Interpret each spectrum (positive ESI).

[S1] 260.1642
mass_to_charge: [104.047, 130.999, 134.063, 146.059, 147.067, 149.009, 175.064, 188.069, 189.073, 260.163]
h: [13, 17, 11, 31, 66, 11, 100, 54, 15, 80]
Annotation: Likely 2-heptyl-3-hydroxy-4(1H)-Quinolone, CCCCCCCc1nc2ccccc2c(O)c1O or a close isomer (C16H21NO2, [M+H]+). Class: Quinolines and derivatives. Retention time: 6.3 min.
Chance of each structure for C16H21NO2 [M+H]+: 2-heptyl-3-hydroxy-4(1H)-Quinolone, CCCCCCCc1nc2ccccc2c(O)c1O: 43% | something else: 57%
Peaks: 188.069 = C11H10NO2+ (C5H12 lost) | 260.163 = C16H22NO2+ precursor

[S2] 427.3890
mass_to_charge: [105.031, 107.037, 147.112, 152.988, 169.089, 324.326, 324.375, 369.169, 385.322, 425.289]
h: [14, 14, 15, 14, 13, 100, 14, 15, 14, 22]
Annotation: The ion is C25H51N2O3+. A better scan would help confirm this. Retention time: 7.4 min.

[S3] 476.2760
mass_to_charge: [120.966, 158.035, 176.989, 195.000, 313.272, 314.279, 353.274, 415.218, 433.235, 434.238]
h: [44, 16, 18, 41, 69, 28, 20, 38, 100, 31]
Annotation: Probably LPE 16:0, C21H44NO7P, as [M+Na]+. Retention time: 6.7 min.
Peaks: 313.272 = C19H37O3+ | 433.235 = C19H39NaO7P+ (C2H5N lost)

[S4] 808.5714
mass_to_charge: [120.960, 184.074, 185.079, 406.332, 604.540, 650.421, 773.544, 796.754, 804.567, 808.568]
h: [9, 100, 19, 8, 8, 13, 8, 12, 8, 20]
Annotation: C42H83NO11P+; most likely C42H82NO11P as [M+H]+. No structure assigned. Class: Glycerophospholipids. Retention time: 7.8 min.
Chance of each structure: CCCCCCCCCCCCCCCC(=O)OCC(COP(=O)([O-])OCC[N+](C)(C)C)OC(=O)CCCCCCCC1OOC(CCCCCCCC)O1 as [M+H]+: 45% | CCCCCCCCCCCCCCCC(=O)OCC(COP(=O)(O)OCC[N+](C)(C)C)OC(=O)CCCCCCCC1OOOC1CCCCCCCC as [M]+: 8% | something else: 47%
Peaks: 184.074 = C5H15NO4P+ | 406.332 = C25H44NO3+ | 604.540 = C35H75NO4P+ | 808.568 = C42H83NO11P+ precursor

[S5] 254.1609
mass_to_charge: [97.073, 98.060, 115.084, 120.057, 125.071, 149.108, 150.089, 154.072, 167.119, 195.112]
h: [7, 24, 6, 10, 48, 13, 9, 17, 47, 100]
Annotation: [M+H]+ of C11H19N5O2; a weak lead is Verpacamide A, NC(N)=NCCCC1NC(=O)C2CCCN2C1=O or something close to it. Class: Carboxylic acids and derivatives. Retention time: 0.7 min.
Chance of each structure for C11H19N5O2 [M+H]+: Verpacamide A, NC(N)=NCCCC1NC(=O)C2CCCN2C1=O: 66% | something else: 34%
Peaks: 98.060 = C5H8NO+ | 125.071 = C6H9N2O+ | 149.108 = C9H13N2+ | 154.072 = C5H8N5O+ | 167.119 = C9H15N2O+ (C2H5N3O lost)

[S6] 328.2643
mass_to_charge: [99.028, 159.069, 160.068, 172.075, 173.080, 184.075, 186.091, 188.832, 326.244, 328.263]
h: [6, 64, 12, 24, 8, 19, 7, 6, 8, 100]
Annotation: The ion is C22H34NO+. A better scan would help confirm this. Retention time: 7.9 min.
Chance of each structure for C22H33NO [M+H]+: 2-dodecyl-1-methylquinolin-4-one, CCCCCCCCCCCCc1cc(=O)c2ccccc2n1C: 12% | 2-Tridecyl-1H-quinolin-4-one, CCCCCCCCCCCCCc1cc(=O)c2ccccc2[nH]1: 3% | something else: 85%
Peaks: 172.075 = C11H10NO+ | 186.091 = C12H12NO+ | 328.263 = C22H34NO+ precursor

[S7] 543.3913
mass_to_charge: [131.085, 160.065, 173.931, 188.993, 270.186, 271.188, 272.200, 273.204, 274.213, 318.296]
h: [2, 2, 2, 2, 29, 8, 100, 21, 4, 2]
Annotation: Ion formula probably C36H51N2O2+. Retention time: 6.3 min.
Peaks: 270.186 = C18H24NO+ | 272.200 = C18H26NO+

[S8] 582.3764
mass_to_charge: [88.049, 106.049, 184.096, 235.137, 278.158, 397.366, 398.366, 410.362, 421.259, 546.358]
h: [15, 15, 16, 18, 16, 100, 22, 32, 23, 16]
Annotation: A weak lead: PS O-22:0, C28H56NO9P, [M+H]+. Retention time: 8.7 min.
Peaks: 106.049 = C3H8NO3+ | 184.096 = C9H14NO3+ | 278.158 = C12H24NO6+ | 397.366 = C25H49O3+ | 398.366 = C24H48NO3+ | 410.362 = C25H48NO3+ | 546.358 = C28H53NO7P+ (2 H2O lost)

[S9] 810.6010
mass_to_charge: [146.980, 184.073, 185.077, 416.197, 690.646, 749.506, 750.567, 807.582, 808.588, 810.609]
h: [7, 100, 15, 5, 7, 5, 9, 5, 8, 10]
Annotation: Probably PC 38:4, C46H84NO8P, as [M+H]+. Retention time: 8.9 min.
Peaks: 184.073 = C5H15NO4P+ | 416.197 = C23H31NO4P+ | 810.609 = C46H85NO8P+ precursor

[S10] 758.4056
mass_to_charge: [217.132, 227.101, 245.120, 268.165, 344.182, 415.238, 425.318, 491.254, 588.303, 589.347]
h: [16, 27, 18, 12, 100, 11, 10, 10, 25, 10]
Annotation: C37H56N7O10+; most likely C37H55N7O10 as [M+H]+. No structure assigned. A better scan would help confirm this. Retention time: 3.9 min.
Chance of each structure for C37H55N7O10 [M+H]+: CC(NC(=O)C(N)C(C)C)C(=O)N1CCCC1C(=O)NC(Cc1ccccc1)C(=O)N1CCCC1C(=O)NC(CCC(=O)O)C(=O)NC(C(=O)O)C(C)C (in silico): 14% | something else: 86%
Peaks: 268.165 = C13H22N3O3+

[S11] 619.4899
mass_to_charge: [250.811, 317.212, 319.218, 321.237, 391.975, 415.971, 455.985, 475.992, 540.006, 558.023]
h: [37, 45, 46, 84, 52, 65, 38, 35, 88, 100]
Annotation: The ion is C36H68NaO6+. A better scan would help confirm this. Much of the strong signal is not assigned to this ion. Retention time: 7.2 min.

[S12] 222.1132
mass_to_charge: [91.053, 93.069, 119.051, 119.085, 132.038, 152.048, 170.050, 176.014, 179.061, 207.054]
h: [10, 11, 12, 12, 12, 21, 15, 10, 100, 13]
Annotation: Losses from the precursor: C5H7NO3 to 93.069. By mass alone: 119.085 C9H11+. No formula scored well. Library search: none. Retention time: 4.9 min.

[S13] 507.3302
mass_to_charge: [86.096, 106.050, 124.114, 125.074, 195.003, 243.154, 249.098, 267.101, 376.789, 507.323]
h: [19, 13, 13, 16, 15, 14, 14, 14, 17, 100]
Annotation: By mass alone: 124.114 C8H14N+, 106.050 C3H8NO3+, 86.096 C5H12N+. No formula scored well. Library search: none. Retention time: 7.4 min.

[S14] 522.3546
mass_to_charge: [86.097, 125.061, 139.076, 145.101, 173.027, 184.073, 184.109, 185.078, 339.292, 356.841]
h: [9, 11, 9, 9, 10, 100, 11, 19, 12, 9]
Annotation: Ion formula probably C26H53NO7P+. Class: Glycerophospholipids. Retention time: 6.8 min.
Peaks: 86.097 = C5H12N+ | 125.061 = C7H9O2+ | 139.076 = C8H11O2+ | 145.101 = C11H13+ | 184.073 = C5H15NO4P+ | 184.109 = C6H19NO3P+

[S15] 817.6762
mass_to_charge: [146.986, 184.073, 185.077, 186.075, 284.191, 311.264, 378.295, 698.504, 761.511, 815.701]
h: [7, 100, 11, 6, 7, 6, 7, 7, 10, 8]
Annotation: Ion formula probably C46H94N2O7P+. A better scan would help confirm this. Retention time: 8.1 min.
Peaks: 184.073 = C5H15NO4P+

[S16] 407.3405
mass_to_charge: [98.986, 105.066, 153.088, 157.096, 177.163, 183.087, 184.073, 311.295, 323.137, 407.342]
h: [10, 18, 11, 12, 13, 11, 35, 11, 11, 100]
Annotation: No formula scored well. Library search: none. Retention time: 9.0 min.

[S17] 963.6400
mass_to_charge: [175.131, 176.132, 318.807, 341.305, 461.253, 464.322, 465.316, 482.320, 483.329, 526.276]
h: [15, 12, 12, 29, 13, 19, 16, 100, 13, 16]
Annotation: The ion is C46H97N2O14P2+. A better scan would help confirm this. Retention time: 7.4 min.
Peaks: 341.305 = C21H41O3+

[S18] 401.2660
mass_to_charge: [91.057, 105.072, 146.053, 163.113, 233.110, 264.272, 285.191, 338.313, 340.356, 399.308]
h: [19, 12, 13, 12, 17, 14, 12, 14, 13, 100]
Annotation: By mass alone: 163.113 C11H15O+. No formula scored well. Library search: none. Retention time: 8.0 min.

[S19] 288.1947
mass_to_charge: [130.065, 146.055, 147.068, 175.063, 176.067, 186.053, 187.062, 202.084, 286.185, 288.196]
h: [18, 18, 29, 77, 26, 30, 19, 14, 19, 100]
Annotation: Ion formula probably C18H26NO2+. Retention time: 8.8 min.

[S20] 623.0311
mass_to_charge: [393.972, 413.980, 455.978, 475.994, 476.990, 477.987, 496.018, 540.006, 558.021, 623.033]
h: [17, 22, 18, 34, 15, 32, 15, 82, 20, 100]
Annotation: No formula scored well. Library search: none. Retention time: 4.2 min.

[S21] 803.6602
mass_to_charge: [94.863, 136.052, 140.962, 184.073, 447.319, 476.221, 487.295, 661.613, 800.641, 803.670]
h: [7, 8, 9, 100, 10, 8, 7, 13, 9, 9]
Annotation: Ion formula probably C45H92N2O7P+. A better scan would help confirm this. Retention time: 9.0 min.
Peaks: 184.073 = C5H15NO4P+ | 803.670 = C45H92N2O7P+ precursor

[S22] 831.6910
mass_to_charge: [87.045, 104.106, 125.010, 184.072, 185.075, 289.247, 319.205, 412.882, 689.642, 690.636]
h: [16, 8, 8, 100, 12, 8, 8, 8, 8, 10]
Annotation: A weak lead: SM 42:1;O3, C47H95N2O7P, [M+H]+. Retention time: 8.0 min.
Peaks: 87.045 = C4H7O2+ | 104.106 = C5H14NO+ | 184.072 = C5H15NO4P+ | 289.247 = C15H33N2O3+

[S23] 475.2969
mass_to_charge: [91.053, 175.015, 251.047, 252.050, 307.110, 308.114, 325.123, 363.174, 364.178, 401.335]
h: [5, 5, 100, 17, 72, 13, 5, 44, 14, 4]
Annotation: Tentatively bis(2,4-ditert-butylphenyl) hydrogen phosphate, CC(C)(C)c1ccc(OP(=O)(O)Oc2ccc(C(C)(C)C)cc2C(C)(C)C)c(C(C)(C)C)c1 (C28H43O4P, [M+H]+). Class: Organic phosphoric acids and derivatives. Retention time: 8.2 min.
Chance of each structure for C28H43O4P [M+H]+: bis(2,4-ditert-butylphenyl) hydrogen phosphate, CC(C)(C)c1ccc(OP(=O)(O)Oc2ccc(C(C)(C)C)cc2C(C)(C)C)c(C(C)(C)C)c1: 67% | something else: 33%
Peaks: 91.053 = C7H7+ | 175.015 = C6H8O4P+ | 251.047 = C12H12O4P+ | 307.110 = C16H20O4P+ | 363.174 = C20H28O4P+

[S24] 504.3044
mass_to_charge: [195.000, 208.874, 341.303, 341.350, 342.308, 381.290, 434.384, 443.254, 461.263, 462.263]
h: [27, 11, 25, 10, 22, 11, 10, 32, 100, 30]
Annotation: Probably LPE 18:0, C23H48NO7P, as [M+Na]+. Retention time: 7.3 min.
Peaks: 341.303 = C21H41O3+ | 443.254 = C21H41NaO6P+ (C2H7NO lost) | 461.263 = C21H43NaO7P+ (C2H5N lost)

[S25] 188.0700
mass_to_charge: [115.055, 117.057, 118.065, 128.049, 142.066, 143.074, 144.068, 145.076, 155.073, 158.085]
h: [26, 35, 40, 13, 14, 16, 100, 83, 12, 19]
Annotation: Ion formula probably C11H10NO2+. Retention time: 0.7 min.

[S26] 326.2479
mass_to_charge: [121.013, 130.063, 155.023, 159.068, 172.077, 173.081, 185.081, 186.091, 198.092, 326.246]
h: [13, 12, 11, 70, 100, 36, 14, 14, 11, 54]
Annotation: The ion is C22H32NO+. A better scan would help confirm this. Retention time: 7.3 min.
Chance of each structure for C22H31NO [M+H]+: 3-[(E)-dodec-1-enyl]-2-methyl-1H-quinolin-4-one, CCCCCCCCCCC=Cc1c(C)[nH]c2ccccc2c1=O: 11% | 2-[(Z)-dodec-7-enyl]-1-methylquinolin-4-one, CCCCC=CCCCCCCc1cc(=O)c2ccccc2n1C: 7% | 2-[(Z)-dodec-5-enyl]-1-methylquinolin-4-one, CCCCCCC=CCCCCc1cc(=O)c2ccccc2n1C: 4% | 2-[(E)-tridec-4-enyl]-1H-quinolin-4-one, CCCCCCCCC=CCCCc1cc(=O)c2ccccc2[nH]1: 3% | something else: 75%
Peaks: 172.077 = C11H10NO+ | 186.091 = C12H12NO+ | 198.092 = C13H12NO+ | 326.246 = C22H32NO+ precursor

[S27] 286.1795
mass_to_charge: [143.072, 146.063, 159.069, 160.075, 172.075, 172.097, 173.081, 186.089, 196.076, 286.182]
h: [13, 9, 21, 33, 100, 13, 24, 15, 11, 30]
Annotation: C18H24NO2+; most likely C18H23NO2 as [M+H]+. No structure assigned. Retention time: 5.0 min.
Chance of each structure for C18H23NO2 [M+H]+: CC(=O)CCCCCCCc1cc(=O)c2ccccc2[nH]1: 9% | CCCCCCC(=O)CCc1cc(=O)c2ccccc2[nH]1 (in silico): 3% | something else: 88%
Peaks: 160.075 = C10H10NO+ | 172.075 = C11H10NO+ | 286.182 = C18H24NO2+ precursor

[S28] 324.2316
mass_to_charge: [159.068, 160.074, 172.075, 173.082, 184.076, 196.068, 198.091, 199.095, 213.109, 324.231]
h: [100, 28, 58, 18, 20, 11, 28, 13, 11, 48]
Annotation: Ion formula probably C22H30NO+. Class: Quinolines and derivatives. Retention time: 6.9 min.
Peaks: 172.075 = C11H10NO+ | 184.076 = C12H10NO+ | 198.091 = C13H12NO+ | 324.231 = C22H30NO+ precursor

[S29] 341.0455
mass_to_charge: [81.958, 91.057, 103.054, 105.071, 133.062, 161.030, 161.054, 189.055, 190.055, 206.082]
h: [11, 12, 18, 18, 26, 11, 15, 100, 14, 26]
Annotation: By mass alone: 103.054 C8H7+. No formula scored well. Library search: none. Retention time: 4.0 min.

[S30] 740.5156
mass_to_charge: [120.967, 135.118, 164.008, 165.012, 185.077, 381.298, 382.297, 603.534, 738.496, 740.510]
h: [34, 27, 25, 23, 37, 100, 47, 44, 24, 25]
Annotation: Ion formula probably C39H76NNaO8P+. A better scan would help confirm this. Retention time: 9.0 min.
Peaks: 135.118 = C10H15+ | 164.008 = C2H8NNaO4P+ | 185.077 = C7H14NaO4+ | 382.297 = C22H40NO4+ | 603.534 = C37H72NaO4+

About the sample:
Source given for the study: Homo sapiens
Acquired on: maXis
Preparation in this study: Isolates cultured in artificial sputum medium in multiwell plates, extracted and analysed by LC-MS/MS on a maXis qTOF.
Medium: artificial sputum medium
Material: culture
Study: CF Strains ASM Media
